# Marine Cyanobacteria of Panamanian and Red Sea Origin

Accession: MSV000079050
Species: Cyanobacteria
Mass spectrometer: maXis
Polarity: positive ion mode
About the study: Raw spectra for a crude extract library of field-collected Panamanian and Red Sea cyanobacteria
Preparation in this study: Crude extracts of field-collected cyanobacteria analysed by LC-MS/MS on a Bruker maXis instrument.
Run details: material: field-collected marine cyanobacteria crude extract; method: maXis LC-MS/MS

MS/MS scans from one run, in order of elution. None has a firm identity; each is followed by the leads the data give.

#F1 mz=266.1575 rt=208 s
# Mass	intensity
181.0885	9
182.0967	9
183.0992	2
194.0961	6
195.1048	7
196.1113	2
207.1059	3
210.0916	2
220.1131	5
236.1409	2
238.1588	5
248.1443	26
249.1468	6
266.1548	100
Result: Best ion formula, uncertain: C18H20NO+. (p = 0.78)

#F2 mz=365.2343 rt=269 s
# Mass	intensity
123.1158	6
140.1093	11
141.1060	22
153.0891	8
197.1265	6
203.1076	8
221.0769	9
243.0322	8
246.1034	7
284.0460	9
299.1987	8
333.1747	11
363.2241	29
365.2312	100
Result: Best ion formula, uncertain: C21H33O5+. A better scan would help confirm this.

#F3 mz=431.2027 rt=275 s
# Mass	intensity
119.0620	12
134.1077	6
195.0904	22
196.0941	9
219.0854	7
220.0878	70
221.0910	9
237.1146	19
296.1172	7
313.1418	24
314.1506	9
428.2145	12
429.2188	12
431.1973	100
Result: Ion C27H23N6+, likely [M+H]+ of C27H22N6; structure open. A better scan would help confirm this. (p = 0.75).
Ranked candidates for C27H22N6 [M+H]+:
  2-N,2-N,4-N,6-N-tetraphenyl-1,3,5-triazine-2,4,6-triamine, c1ccc(Nc2nc(Nc3ccccc3)nc(N(c3ccccc3)c3ccccc3)n2)cc1 48%
  not listed 52%

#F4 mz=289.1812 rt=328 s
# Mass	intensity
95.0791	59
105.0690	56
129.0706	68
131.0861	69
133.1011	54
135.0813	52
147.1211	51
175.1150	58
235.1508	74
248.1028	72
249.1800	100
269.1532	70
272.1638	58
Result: Losses from the precursor: 3 H2O to 235.1508. Best ion formula, uncertain: C18H25O3+. A better scan would help confirm this.

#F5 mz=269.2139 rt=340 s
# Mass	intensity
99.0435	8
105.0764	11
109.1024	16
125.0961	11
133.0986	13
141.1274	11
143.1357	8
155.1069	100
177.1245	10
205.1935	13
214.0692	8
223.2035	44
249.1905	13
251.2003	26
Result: Best ion formula, uncertain: C16H29O3+. A better scan would help confirm this. (p = 0.86)

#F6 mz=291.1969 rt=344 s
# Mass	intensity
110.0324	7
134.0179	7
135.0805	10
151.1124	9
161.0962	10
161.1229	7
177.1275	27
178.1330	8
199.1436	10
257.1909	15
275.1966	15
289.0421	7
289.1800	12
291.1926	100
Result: Best ion formula, uncertain: C18H27O3+.

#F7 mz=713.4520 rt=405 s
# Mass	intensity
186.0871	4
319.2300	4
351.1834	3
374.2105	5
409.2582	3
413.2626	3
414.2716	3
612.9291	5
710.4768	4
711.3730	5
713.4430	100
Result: Best ion formula, uncertain: C36H66NaO12+. This ion alone may not settle the call. (p = 0.66)

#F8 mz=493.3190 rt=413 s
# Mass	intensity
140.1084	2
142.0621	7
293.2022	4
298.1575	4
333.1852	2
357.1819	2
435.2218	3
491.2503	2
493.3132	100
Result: Best ion formula, uncertain: C26H46NaO7+. This ion alone may not settle the call.

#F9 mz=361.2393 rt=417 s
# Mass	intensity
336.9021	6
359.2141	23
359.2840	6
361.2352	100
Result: Best ion formula, uncertain: C22H34NOS+. What was isolated is the M+1 isotope of that ion.

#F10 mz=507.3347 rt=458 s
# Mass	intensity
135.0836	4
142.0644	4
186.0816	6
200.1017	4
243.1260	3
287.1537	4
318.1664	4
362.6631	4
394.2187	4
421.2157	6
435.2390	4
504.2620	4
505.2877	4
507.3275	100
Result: Best ion formula, uncertain: C29H47O7+. A better scan would help confirm this.

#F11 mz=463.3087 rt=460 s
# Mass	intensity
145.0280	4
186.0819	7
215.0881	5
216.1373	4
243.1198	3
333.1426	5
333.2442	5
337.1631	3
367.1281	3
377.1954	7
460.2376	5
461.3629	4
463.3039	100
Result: Best ion formula, uncertain: C27H43O6+. A better scan would help confirm this. (p = 0.76).
Ranked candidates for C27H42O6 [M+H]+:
  C=CC(=C)CCC1(C)C(C)CC(OC)C23C(=CC(OC(=O)C(C)CC)CC12)C(OC)OC3O 12%
  not listed 88%

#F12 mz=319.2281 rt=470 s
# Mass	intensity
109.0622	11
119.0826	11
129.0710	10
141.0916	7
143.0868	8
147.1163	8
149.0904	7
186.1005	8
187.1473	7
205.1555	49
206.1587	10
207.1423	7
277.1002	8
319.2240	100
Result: Best ion formula, uncertain: C20H31O3+. A better scan would help confirm this.

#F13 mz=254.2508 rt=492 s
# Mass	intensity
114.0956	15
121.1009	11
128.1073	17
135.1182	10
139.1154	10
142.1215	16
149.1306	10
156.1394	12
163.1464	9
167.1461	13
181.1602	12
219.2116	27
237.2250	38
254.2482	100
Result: Losses from the precursor: NH3 to 237.2250, H2O + NH3 to 219.2116. Best ion formula, uncertain: C16H32NO+.

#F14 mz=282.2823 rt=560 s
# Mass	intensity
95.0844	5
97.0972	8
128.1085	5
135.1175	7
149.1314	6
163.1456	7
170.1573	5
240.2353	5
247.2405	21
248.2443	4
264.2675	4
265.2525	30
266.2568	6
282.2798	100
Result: Losses from the precursor: C3H6 to 240.2353. Best ion formula, uncertain: C18H36NO+. A better scan would help confirm this. (p = 0.79)

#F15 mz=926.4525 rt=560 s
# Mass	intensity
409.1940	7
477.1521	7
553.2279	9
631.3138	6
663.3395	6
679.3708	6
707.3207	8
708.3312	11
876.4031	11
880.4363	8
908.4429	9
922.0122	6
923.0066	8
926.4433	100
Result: Losses from the precursor: H2O to 908.4429. Tentatively Hoiamide A, CCCC(C)C(O)C(C)C1OC(=O)C(C(C)O)NC(=O)C(C(C)C)OC(=O)C(C)C(O)C(C(C)CC)NC(=O)C2(C)CSC(=N2)C2(C)CSC(=N2)c2csc(n2)CC(OC)C1C or a related isomer (C44H71N5O10S3, [M+H]+). A better scan would help confirm this. (p = 0.67).
Ranked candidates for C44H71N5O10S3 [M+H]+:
  Hoiamide A, CCCC(C)C(O)C(C)C1OC(=O)C(C(C)O)NC(=O)C(C(C)C)OC(=O)C(C)C(O)C(C(C)CC)NC(=O)C2(C)CSC(=N2)C2(C)CSC(=N2)c2csc(n2)CC(OC)C1C 33%
  not listed 67%

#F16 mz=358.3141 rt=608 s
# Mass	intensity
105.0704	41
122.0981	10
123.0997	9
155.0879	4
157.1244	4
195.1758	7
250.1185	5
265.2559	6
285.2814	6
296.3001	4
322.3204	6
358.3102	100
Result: Ion C24H40NO+, likely [M+H]+ of C24H39NO; structure open. A better scan would help confirm this. (p = 0.78).
Ranked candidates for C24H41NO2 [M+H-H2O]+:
  9-hydroxy-N-(2-phenylethyl)hexadecanamide, CCCCCCCC(O)CCCCCCCC(=O)NCCc1ccccc1 12%
  not listed 88%

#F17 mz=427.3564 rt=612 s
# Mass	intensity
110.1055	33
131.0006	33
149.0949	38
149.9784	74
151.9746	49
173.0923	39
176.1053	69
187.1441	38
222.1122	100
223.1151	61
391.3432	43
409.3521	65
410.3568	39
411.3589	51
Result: Best ion formula, uncertain: C29H47O2+. A better scan would help confirm this. Much of the strong signal is not assigned to this ion.

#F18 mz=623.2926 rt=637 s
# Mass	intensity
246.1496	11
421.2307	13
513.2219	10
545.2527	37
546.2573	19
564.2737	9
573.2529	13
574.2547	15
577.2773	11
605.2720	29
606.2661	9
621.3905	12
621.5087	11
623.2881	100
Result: Losses from the precursor: NH3 to 606.2661. Ion C36H39N4O6+, likely [M+H]+ of C36H38N4O6; structure open. A better scan would help confirm this. (p = 0.80)

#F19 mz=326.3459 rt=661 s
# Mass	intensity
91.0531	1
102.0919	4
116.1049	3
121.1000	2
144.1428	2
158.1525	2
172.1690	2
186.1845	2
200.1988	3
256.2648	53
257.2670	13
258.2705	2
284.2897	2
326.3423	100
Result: Ion C21H44NO+, likely [M+H]+ of C21H43NO; structure open. (p = 0.96).
Ranked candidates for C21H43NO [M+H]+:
  amylamine-C16:0, CCCCCCCCCCCCCCCC(=O)NCCCCC 16%
  N-(3-methylbutyl)hexadecanamide, CCCCCCCCCCCCCCCC(=O)NCCC(C)C 10%
  CCCCCCCCCCCCCCCC(=O)NCC(C)CC (in silico) 6%
  not listed 68%

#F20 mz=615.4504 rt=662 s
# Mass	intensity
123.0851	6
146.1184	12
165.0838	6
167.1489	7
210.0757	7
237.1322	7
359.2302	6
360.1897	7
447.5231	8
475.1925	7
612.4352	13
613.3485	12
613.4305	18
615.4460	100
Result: Reads as siloxane background ion. A better scan would help confirm this. (p = 0.91)

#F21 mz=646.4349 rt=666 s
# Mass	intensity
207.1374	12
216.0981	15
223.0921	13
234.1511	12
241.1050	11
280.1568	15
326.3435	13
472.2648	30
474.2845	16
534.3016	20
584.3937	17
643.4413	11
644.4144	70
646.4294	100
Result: Best ion formula, uncertain: C35H61NNaO8+. A better scan would help confirm this. (p = 0.58)

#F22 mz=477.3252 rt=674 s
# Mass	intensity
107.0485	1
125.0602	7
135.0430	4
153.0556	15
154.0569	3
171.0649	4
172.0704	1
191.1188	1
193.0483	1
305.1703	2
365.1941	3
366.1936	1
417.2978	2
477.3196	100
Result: Best ion formula, uncertain: C26H46NaO6+. (p = 0.66)

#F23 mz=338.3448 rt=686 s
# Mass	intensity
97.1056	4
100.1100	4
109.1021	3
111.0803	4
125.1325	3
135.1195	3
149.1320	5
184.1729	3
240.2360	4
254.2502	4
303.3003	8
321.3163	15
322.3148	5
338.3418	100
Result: Losses from the precursor: NH3 to 321.3163. A weak lead: FA 22:1 amide, C22H43NO, [M+H]+.

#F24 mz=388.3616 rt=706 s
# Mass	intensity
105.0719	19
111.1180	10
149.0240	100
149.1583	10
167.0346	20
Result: Best ion formula, uncertain: C26H46NO+. A better scan would help confirm this. Much of the strong signal is not assigned to this ion.

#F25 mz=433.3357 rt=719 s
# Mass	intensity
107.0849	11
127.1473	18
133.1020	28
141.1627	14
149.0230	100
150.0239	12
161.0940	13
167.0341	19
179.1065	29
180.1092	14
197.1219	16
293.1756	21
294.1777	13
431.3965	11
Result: Best ion formula, uncertain: C27H45O4+. A better scan would help confirm this. (p = 0.63)

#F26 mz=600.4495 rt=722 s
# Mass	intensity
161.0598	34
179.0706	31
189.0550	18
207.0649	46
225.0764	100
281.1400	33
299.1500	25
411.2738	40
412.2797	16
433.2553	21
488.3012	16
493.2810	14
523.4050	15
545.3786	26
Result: Best ion formula, uncertain: C33H62NO8+. This ion alone may not settle the call. (p = 0.61)

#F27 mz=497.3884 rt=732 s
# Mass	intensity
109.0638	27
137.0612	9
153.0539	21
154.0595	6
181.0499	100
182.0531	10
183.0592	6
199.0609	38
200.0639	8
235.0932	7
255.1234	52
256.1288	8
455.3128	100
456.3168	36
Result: Ion C29H53O6+, likely [M+H]+ of C29H52O6; structure open. A better scan would help confirm this. (p = 0.70)

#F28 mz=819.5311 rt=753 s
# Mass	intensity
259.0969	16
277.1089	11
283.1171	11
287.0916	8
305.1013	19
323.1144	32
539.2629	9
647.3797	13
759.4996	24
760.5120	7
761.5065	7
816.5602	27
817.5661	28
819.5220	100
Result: Best ion formula, uncertain: C44H76NaO12+. A better scan would help confirm this. (p = 0.71)

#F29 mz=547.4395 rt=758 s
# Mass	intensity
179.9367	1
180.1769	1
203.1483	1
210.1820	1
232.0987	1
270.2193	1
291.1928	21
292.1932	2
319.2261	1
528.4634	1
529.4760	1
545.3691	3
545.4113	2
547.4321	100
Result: Ion C34H59O5+, likely [M+H]+ of C34H58O5; structure open. A better scan would help confirm this. (p = 0.70).
Ranked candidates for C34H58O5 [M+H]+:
  COc1cc(C=CC(=O)OCCCCCCCCCCCCCCCCCCCCCCCCO)ccc1O 28%
  not listed 72%
